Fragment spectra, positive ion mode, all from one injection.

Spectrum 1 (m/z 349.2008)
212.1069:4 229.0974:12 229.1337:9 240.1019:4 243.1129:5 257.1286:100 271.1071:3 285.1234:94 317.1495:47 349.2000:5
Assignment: Composition C20H29O5+; not identified further. A better scan would help confirm this. Much of the strong signal is not assigned to this ion. Retention 7.1 min.

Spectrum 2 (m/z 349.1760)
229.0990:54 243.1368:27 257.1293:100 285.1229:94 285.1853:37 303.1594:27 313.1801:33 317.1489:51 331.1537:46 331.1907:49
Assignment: Tentative composition C18H25N2O5+. Retention 7.1 min.
Annotated peaks: m/z 257.1293 C15H17N2O2+ (C3H8O3 lost); m/z 285.1229 C16H17N2O3+ (C2H8O2 lost); m/z 317.1489 C17H21N2O4+ (CH4O lost)

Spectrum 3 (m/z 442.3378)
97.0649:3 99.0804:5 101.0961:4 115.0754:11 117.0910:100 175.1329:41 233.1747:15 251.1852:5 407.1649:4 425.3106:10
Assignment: [M+NH4]+ of C21H44O8, probably PPG (7), CC(O)COC(C)COC(C)COC(C)COC(C)COC(C)COC(C)CO. Class: Organooxygen compounds. Retention 7.1 min.
Annotated peaks: m/z 99.0804 C6H11O+; m/z 115.0754 C6H11O2+; m/z 117.0910 C6H13O2+; m/z 175.1329 C9H19O3+; m/z 233.1747 C12H25O4+; m/z 251.1852 C12H27O5+; m/z 425.3106 C21H45O8+ (NH3 lost)
Candidates for C21H44O8 [M+NH4]+, with the chance of each: PPG (7), CC(O)COC(C)COC(C)COC(C)COC(C)COC(C)COC(C)CO: 74%; CC(O)COCC(C)OCC(C)OCC(C)OCC(C)OCC(C)OCC(C)O: 4%; other: 22%

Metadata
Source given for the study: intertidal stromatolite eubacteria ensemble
Instrument: Q Exactive
Sample metadata: method: C18 reverse phase, positive ESI, Q Exactive; extract: methanol (100%); material: pool water (dissolved organic matter); site: S2; setting: stromatolite barrage pool
Project: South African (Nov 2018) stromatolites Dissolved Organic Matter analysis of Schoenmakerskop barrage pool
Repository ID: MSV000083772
